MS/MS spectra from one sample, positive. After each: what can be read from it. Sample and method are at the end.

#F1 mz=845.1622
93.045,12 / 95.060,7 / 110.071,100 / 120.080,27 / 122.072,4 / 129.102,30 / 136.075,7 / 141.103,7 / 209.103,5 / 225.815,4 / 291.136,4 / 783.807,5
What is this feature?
Low-mass fragments fit 136.075 C8H10NO+, 129.102 C6H13N2O+, 120.080 C8H10N+, 110.071 C5H8N3+, 95.060 C5H7N2+, 93.045 C5H5N2+. It comes off at 926 s. Energy setting: 50.

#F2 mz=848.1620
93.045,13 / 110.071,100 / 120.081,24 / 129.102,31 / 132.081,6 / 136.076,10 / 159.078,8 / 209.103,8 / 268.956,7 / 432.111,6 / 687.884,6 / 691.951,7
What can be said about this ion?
Low-mass fragments fit 136.076 C8H10NO+, 129.102 C6H13N2O+, 120.081 C8H10N+, 110.071 C5H8N3+, 93.045 C5H5N2+. It comes off at 933 s. Energy setting: 50.

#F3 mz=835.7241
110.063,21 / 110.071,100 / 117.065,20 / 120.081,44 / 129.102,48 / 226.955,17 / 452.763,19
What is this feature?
Low-mass fragments fit 129.102 C6H13N2O+, 120.081 C8H10N+, 110.071 C5H8N3+. It comes off at 986 s. Energy setting: 50.

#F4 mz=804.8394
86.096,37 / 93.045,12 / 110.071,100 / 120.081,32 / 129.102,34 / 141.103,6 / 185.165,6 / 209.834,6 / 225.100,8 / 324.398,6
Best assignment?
Low-mass fragments fit 141.103 C7H13N2O+, 129.102 C6H13N2O+, 120.081 C8H10N+, 110.071 C5H8N3+, 93.045 C5H5N2+, 86.096 C5H12N+. The spectrum may be mixed. It comes off at 997 s. Energy setting: 50.

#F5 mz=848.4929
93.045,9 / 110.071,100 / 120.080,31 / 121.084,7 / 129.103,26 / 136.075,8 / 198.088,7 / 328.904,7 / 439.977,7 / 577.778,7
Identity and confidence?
Low-mass fragments fit 129.103 C6H13N2O+, 120.080 C8H10N+, 110.071 C5H8N3+, 93.045 C5H5N2+. It comes off at 925 s. Energy setting: 50.

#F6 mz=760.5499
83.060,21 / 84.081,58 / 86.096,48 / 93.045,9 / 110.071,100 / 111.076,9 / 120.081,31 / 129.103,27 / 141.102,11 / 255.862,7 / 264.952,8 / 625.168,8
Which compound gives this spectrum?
Low-mass fragments fit 141.102 C7H13N2O+, 120.081 C8H10N+, 110.071 C5H8N3+, 93.045 C5H5N2+, 86.096 C5H12N+, 84.081 C5H10N+, 83.060 C4H7N2+. It comes off at 961 s. Energy setting: 50.

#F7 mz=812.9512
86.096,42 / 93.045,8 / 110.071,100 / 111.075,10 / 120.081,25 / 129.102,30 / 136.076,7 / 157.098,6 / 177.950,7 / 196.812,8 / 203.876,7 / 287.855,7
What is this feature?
Low-mass fragments fit 129.102 C6H13N2O+, 120.081 C8H10N+, 110.071 C5H8N3+, 93.045 C5H5N2+, 86.096 C5H12N+. The spectrum may be mixed. It comes off at 942 s. Energy setting: 50.

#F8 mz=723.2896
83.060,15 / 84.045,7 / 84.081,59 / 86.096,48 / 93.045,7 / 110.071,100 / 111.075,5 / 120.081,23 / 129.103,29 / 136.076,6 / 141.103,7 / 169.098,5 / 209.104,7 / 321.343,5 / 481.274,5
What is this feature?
Low-mass fragments fit 141.103 C7H13N2O+, 129.103 C6H13N2O+, 120.081 C8H10N+, 110.071 C5H8N3+, 93.045 C5H5N2+, 86.096 C5H12N+, 84.081 C5H10N+, 84.045 C4H6NO+, 83.060 C4H7N2+. The spectrum may be mixed. It comes off at 978 s. Energy setting: 50.

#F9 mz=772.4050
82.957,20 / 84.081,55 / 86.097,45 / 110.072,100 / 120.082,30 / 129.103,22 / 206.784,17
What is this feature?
Low-mass fragments fit 129.103 C6H13N2O+, 110.072 C5H8N3+, 86.097 C5H12N+, 84.081 C5H10N+. The spectrum may be mixed. It comes off at 946 s. Energy setting: 50.

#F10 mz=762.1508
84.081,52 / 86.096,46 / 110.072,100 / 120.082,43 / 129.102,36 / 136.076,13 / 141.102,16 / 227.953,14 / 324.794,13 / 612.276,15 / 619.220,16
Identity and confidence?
Low-mass fragments fit 141.102 C7H13N2O+, 129.102 C6H13N2O+, 110.072 C5H8N3+, 86.096 C5H12N+, 84.081 C5H10N+. It comes off at 940 s. Energy setting: 50.

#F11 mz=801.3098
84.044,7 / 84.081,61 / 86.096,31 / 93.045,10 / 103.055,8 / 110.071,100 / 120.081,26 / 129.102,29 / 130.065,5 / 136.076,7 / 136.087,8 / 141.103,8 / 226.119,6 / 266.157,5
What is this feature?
Low-mass fragments fit 136.076 C8H10NO+, 129.102 C6H13N2O+, 120.081 C8H10N+, 110.071 C5H8N3+, 103.055 C8H7+, 93.045 C5H5N2+, 86.096 C5H12N+, 84.081 C5H10N+, 84.044 C4H6NO+. The spectrum may be mixed. It comes off at 998 s. Energy setting: 50.

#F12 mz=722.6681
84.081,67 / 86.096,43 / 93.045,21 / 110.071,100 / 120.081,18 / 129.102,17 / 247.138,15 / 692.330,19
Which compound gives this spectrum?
Low-mass fragments fit 129.102 C6H13N2O+, 120.081 C8H10N+, 110.071 C5H8N3+, 93.045 C5H5N2+, 86.096 C5H12N+, 84.081 C5H10N+. It comes off at 930 s. Energy setting: 50.

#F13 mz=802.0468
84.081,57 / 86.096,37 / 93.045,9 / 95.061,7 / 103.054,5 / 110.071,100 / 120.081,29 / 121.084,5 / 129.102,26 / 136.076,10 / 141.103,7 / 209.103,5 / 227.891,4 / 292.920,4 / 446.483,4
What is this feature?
Low-mass fragments fit 141.103 C7H13N2O+, 136.076 C8H10NO+, 129.102 C6H13N2O+, 120.081 C8H10N+, 110.071 C5H8N3+, 103.054 C8H7+, 95.061 C5H7N2+, 93.045 C5H5N2+, 86.096 C5H12N+, 84.081 C5H10N+. The spectrum may be mixed. It comes off at 994 s. Energy setting: 50.

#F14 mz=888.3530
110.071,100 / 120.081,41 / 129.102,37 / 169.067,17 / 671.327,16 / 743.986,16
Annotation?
Low-mass fragments fit 129.102 C6H13N2O+, 120.081 C8H10N+, 110.071 C5H8N3+. The spectrum may be mixed. It comes off at 963 s. Energy setting: 50.

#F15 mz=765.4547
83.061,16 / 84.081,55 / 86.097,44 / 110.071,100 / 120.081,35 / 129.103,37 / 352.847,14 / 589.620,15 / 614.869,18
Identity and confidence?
Low-mass fragments fit 129.103 C6H13N2O+, 120.081 C8H10N+, 110.071 C5H8N3+, 86.097 C5H12N+, 84.081 C5H10N+, 83.061 C4H7N2+. The spectrum may be mixed. It comes off at 924 s. Energy setting: 50.

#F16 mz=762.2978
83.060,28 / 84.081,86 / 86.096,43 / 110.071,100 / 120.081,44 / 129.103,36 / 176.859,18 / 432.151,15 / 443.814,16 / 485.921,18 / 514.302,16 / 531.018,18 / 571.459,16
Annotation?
Low-mass fragments fit 120.081 C8H10N+, 110.071 C5H8N3+, 86.096 C5H12N+, 84.081 C5H10N+, 83.060 C4H7N2+. It comes off at 927 s. Energy setting: 50.

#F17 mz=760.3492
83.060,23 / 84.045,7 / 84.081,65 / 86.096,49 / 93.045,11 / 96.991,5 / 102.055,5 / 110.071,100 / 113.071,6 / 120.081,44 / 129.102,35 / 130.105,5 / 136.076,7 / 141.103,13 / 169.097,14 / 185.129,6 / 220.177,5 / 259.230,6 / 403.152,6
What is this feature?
Low-mass fragments fit 169.097 C8H13N2O2+, 141.103 C7H13N2O+, 136.076 C8H10NO+, 129.102 C6H13N2O+, 120.081 C8H10N+, 113.071 C5H9N2O+, 110.071 C5H8N3+, 93.045 C5H5N2+, 86.096 C5H12N+, 84.081 C5H10N+, 84.045 C4H6NO+, 83.060 C4H7N2+. The spectrum may be mixed. It comes off at 985 s. Energy setting: 50.

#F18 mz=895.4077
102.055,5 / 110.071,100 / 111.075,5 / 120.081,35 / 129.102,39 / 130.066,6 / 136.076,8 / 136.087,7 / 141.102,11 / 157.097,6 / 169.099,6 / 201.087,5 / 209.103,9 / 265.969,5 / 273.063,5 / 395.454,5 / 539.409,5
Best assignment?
Low-mass fragments fit 157.097 C7H13N2O2+, 141.102 C7H13N2O+, 136.087 C7H10N3+, 136.076 C8H10NO+, 129.102 C6H13N2O+, 120.081 C8H10N+, 110.071 C5H8N3+, 102.055 C4H8NO2+. The spectrum may be mixed. It comes off at 945 s. Energy setting: 50.

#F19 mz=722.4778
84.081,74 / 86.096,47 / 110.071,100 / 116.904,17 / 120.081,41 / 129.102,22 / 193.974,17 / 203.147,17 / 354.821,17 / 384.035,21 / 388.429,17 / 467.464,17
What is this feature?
Low-mass fragments fit 129.102 C6H13N2O+, 120.081 C8H10N+, 110.071 C5H8N3+, 86.096 C5H12N+, 84.081 C5H10N+. The spectrum may be mixed. It comes off at 948 s. Energy setting: 50.

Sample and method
Organism or sample type: Homo sapiens (uninfected)
Acquired on: Thermo Orbitrap Exploris 240
Sample metadata: time: 12 h; health: uninfected; material: red blood cells; dose: 41 µM; chromatography: HILIC; Atlantis Premier BEH Z-HILIC (100 x 2.1mm, 1.7um)
Study: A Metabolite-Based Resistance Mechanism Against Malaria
